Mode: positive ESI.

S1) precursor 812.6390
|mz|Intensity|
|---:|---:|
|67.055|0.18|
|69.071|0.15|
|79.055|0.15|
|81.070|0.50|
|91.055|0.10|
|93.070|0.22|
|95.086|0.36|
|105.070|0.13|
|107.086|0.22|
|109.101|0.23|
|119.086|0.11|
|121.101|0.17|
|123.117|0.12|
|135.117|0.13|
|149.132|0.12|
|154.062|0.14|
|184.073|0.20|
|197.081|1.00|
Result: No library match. No confident formula. Small ions: 149.132 C11H17+, 135.117 C10H15+, 123.117 C9H15+, 121.101 C9H13+, 119.086 C9H11+, 109.101 C8H13+, 107.086 C8H11+, 105.070 C8H9+, 95.086 C7H11+, 93.070 C7H9+, 91.055 C7H7+, 81.070 C6H9+, 79.055 C6H7+, 69.071 C5H9+, 67.055 C5H7+. The spectrum may be mixed. Elutes at 869 s. CE 40.

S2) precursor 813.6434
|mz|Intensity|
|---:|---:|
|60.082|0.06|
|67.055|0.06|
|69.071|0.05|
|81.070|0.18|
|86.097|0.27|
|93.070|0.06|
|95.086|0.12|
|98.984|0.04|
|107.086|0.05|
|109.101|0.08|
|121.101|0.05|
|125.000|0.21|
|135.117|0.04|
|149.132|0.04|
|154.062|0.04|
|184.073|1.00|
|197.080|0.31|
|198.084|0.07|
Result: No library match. No confident formula. Small ions: 109.101 C8H13+, 107.086 C8H11+, 95.086 C7H11+, 93.070 C7H9+, 86.097 C5H12N+, 81.070 C6H9+, 69.071 C5H9+, 67.055 C5H7+, 60.082 C3H10N+. The spectrum may be mixed. Elutes at 869 s. CE 40.

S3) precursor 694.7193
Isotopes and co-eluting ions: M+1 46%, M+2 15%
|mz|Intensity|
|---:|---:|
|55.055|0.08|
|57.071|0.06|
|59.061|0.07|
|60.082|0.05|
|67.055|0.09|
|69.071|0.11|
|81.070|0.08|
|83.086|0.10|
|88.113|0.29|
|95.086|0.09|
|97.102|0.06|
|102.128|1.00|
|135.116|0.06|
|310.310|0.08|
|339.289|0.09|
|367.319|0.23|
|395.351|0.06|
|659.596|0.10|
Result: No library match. Formula candidates: C49H92N+, score 0.28. Small ions: 102.128 C6H16N+, 97.102 C7H13+, 95.086 C7H11+, 88.113 C5H14N+, 83.086 C6H11+, 81.070 C6H9+, 69.071 C5H9+, 67.055 C5H7+, 59.061 C2H7N2+, 57.071 C4H9+, 55.055 C4H7+. Elutes at 871 s. CE 40.

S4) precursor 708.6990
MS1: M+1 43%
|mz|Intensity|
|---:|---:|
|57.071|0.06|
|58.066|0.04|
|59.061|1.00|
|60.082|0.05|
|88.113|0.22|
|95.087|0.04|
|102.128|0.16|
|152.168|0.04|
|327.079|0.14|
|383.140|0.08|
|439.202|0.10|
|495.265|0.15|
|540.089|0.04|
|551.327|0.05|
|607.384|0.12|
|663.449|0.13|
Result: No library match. No confident formula. Small ions: 102.128 C6H16N+, 88.113 C5H14N+, 59.061 C2H7N2+, 57.071 C4H9+. Elutes at 876 s. CE 40.

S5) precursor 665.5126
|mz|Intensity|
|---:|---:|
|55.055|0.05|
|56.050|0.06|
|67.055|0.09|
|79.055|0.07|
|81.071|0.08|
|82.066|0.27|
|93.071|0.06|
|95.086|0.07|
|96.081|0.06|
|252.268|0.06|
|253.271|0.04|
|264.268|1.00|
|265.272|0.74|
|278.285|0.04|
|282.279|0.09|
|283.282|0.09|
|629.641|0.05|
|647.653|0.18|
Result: Tentative composition C43H69O5+. This ion alone may not settle the call. Some main peaks are unassigned, so the spectrum may be mixed. The spectrum may be mixed. Elutes at 893 s. CE 40.

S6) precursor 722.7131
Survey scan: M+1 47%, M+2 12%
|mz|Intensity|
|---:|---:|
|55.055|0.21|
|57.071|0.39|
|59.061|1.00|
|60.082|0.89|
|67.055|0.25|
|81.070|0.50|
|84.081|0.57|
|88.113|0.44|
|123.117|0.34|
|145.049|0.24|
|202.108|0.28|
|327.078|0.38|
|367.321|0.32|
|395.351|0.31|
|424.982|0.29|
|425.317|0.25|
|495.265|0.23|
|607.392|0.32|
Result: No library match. No confident formula. Small ions: 123.117 C9H15+, 88.113 C5H14N+, 84.081 C5H10N+, 81.070 C6H9+, 67.055 C5H7+, 60.082 C3H10N+, 59.061 C2H7N2+, 57.071 C4H9+, 55.055 C4H7+. Elutes at 895 s. CE 40.

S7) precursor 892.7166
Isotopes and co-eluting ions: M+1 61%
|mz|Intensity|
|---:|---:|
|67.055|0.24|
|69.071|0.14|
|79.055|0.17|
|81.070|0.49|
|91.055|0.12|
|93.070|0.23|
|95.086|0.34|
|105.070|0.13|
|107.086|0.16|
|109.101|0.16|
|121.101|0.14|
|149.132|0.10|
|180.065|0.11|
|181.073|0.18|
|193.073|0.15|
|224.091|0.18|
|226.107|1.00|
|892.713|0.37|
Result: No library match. No confident formula. Small ions: 149.132 C11H17+, 121.101 C9H13+, 109.101 C8H13+, 107.086 C8H11+, 105.070 C8H9+, 95.086 C7H11+, 93.070 C7H9+, 91.055 C7H7+, 81.070 C6H9+, 79.055 C6H7+, 69.071 C5H9+, 67.055 C5H7+. Elutes at 897 s. CE 40.

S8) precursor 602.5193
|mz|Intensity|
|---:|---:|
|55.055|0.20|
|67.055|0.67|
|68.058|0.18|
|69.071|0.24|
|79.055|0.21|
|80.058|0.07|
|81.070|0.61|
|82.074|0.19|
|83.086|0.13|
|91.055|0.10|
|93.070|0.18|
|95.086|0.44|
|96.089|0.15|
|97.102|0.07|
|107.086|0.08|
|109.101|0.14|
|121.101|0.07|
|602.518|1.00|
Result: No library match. No confident formula. Small ions: 121.101 C9H13+, 109.101 C8H13+, 107.086 C8H11+, 97.102 C7H13+, 95.086 C7H11+, 93.070 C7H9+, 91.055 C7H7+, 83.086 C6H11+, 81.070 C6H9+, 79.055 C6H7+, 69.071 C5H9+, 67.055 C5H7+, 55.055 C4H7+. The spectrum may be mixed. Elutes at 902 s. CE 40.

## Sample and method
Source: Mus musculus
MS platform: Thermo Q Exactive Plus Orbitrap
Time: 2 weeks post-surgery
Genotype: Fgf21 floxed control (wild type)
Material: heart
Treatment: transverse aortic constriction
Method: positive ion mode, reversed phase C18
Run details: surgery: TAC
Project: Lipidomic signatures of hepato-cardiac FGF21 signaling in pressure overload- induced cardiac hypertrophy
